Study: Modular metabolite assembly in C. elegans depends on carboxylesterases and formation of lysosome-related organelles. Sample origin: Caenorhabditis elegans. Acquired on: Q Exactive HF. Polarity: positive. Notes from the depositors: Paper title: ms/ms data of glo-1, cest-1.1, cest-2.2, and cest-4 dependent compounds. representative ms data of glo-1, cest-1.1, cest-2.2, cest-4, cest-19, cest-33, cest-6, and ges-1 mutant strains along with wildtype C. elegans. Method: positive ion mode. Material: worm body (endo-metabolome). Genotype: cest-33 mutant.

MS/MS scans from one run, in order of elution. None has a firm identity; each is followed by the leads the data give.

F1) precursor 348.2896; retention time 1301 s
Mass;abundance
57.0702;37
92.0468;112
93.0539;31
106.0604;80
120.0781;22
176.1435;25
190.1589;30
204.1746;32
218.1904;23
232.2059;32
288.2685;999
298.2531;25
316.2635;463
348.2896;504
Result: Ion formula C22H38NO2+; adduct and structure open.

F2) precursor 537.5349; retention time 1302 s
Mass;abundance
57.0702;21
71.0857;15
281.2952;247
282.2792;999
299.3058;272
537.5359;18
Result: Ion formula C34H69N2O2+; adduct and structure open.

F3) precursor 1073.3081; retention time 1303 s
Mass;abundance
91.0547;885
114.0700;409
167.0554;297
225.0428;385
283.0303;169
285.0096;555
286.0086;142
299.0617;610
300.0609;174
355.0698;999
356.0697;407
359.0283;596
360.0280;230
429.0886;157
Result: Reads as siloxane background ion. Confidence 0.95.

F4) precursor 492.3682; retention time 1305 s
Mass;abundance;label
57.0702;95;C4H9+
59.0495;63;C3H7O+
71.0493;105;C4H7O+
71.0857;66;C5H11+
85.0999;36;
120.0782;999;
121.0621;73;
146.0964;58;
158.0812;60;C7H12NO3+
163.0753;38;
180.1019;506;C10H14NO2+
206.1175;43;C12H16NO2+
234.1125;50;
492.3686;32;C29H50NO5+ (precursor)
Result: Best ion formula, uncertain: C29H50NO5+. This spectrum alone may not be enough to confirm it. Confidence 0.72.

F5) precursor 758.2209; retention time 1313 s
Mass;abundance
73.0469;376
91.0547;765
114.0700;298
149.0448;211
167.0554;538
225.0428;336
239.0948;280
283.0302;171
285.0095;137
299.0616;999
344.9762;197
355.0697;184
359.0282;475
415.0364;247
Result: By mass alone: 167.0554 C6H7N4O2+, 149.0448 C6H5N4O+. Formula: undetermined. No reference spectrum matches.

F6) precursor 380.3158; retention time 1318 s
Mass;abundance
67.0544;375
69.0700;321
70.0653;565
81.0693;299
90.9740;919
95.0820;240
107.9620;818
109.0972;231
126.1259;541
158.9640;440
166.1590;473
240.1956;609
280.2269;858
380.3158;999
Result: Best ion formula, uncertain: C23H42NO3+.

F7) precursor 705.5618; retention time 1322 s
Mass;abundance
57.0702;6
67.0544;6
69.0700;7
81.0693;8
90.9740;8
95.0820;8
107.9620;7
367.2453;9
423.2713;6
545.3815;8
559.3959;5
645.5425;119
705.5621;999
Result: Best ion formula, uncertain: C39H79NO7P+. The selected precursor is its M+1 isotope peak. Confidence 0.64.

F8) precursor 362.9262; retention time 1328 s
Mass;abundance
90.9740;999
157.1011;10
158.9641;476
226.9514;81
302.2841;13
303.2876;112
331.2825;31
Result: Probably not a sample metabolite as such: salt cluster ion, C5H5O10Na6+. Confidence 0.94.

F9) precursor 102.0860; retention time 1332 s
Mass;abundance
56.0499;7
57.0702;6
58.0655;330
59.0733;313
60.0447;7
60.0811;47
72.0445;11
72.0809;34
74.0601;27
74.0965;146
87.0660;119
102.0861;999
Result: Formula: undetermined. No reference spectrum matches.

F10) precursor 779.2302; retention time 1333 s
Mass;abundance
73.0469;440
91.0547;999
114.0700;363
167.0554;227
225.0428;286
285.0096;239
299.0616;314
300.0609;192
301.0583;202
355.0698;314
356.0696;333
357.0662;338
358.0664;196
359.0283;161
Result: By mass alone: 167.0554 C6H7N4O2+. Formula: undetermined. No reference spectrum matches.

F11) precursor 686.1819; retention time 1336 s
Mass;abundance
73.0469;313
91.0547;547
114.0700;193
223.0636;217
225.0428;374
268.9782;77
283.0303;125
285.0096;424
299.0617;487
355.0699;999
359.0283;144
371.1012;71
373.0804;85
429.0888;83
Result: Reads as siloxane background ion. Confidence 0.95.

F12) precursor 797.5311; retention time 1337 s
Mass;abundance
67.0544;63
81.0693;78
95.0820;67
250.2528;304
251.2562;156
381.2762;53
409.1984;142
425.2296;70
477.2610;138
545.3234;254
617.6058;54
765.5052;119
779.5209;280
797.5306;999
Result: By mass alone: 81.0693 C6H9+. Formula: undetermined. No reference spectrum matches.

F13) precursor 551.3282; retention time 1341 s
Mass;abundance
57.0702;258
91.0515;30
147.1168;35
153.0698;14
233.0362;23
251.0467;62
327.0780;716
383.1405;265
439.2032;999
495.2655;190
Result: Ion formula C34H48O4P+; adduct and structure open.

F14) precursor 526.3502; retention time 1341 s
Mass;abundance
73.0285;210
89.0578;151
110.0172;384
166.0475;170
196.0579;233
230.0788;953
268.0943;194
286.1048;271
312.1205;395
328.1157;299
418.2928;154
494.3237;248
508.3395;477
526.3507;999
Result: By mass alone: 73.0285 C3H5O2+. Formula: undetermined. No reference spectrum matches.

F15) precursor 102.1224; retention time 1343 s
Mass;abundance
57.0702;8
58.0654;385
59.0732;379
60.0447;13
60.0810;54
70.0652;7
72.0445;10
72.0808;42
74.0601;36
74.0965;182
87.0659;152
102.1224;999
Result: Formula: undetermined. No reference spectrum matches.

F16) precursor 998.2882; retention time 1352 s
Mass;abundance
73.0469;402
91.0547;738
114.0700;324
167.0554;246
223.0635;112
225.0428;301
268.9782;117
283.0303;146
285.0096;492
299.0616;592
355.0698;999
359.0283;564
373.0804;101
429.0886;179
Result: Reads as siloxane background ion. Confidence 0.95.

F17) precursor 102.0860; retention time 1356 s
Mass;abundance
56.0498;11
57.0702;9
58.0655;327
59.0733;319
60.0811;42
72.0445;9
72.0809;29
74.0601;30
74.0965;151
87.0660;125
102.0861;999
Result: Formula: undetermined. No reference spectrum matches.

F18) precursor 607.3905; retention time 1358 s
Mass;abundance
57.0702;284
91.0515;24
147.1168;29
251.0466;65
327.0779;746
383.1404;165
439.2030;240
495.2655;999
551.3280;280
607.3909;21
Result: Likely formula C38H55O4P ([M+H]+, ion C38H56O4P+).

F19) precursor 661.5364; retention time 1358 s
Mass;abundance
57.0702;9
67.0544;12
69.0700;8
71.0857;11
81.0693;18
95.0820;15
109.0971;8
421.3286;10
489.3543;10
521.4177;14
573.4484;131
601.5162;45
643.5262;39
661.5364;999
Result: By mass alone: 81.0693 C6H9+, 69.0700 C5H9+. Formula: undetermined. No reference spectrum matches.

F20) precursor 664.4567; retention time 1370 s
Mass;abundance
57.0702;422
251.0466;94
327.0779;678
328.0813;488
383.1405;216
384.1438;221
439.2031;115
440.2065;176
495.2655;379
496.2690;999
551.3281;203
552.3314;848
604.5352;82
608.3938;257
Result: Ion formula C42H64O4P+; adduct and structure open. The selected precursor is its M+1 isotope peak.

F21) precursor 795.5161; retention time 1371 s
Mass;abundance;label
81.0693;113;C6H9+
257.0782;122;
272.1018;105;
409.1985;406;C25H29O5+
477.2611;301;C30H37O5+
489.2608;93;C31H37O5+
507.2718;82;C31H39O6+
601.3496;121;C38H49O6+
627.3652;577;C40H51O6+
695.4277;278;
709.4432;82;
763.4901;158;
777.5056;644;
795.5160;999;C49H72NaO7+ (precursor)
Result: Best ion formula, uncertain: C49H72NaO7+. Confidence 0.56.

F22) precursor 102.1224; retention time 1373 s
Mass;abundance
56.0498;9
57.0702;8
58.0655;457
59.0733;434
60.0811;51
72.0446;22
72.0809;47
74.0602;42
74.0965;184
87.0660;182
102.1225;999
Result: Formula: undetermined. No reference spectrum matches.

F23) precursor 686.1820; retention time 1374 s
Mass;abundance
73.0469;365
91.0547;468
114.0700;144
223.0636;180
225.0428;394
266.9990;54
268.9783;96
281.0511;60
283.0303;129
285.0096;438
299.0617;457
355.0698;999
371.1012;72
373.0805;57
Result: Reads as siloxane background ion. Confidence 0.95.

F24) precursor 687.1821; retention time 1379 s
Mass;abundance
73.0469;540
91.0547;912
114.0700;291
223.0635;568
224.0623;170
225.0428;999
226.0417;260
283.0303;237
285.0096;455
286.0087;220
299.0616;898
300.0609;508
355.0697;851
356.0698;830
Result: Formula: undetermined. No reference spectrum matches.

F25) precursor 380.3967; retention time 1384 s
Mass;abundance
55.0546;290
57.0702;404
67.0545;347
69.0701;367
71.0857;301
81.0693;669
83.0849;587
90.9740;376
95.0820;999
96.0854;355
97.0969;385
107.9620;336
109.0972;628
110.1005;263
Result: Ion formula C26H51O+; adduct and structure open. The selected precursor is its M+1 isotope peak.

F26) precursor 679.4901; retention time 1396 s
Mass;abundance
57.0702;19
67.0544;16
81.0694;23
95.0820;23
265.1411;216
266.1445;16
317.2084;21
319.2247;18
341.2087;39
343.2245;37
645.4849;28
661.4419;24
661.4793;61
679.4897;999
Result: By mass alone: 81.0694 C6H9+. Formula: undetermined. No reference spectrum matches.

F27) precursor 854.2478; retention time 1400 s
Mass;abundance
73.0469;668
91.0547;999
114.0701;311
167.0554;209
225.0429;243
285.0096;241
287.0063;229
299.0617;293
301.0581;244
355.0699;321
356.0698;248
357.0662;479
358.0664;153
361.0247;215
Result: By mass alone: 167.0554 C6H7N4O2+. Formula: undetermined. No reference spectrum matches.

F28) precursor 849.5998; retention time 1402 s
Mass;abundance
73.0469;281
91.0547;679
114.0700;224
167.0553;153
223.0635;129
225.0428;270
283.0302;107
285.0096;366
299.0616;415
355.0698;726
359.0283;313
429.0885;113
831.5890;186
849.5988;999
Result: Reads as siloxane background ion. Confidence 0.95.

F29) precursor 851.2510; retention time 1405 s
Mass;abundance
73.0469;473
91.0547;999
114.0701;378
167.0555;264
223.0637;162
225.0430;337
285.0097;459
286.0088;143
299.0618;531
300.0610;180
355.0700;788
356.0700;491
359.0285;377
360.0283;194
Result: Reads as siloxane background ion. Confidence 0.95.
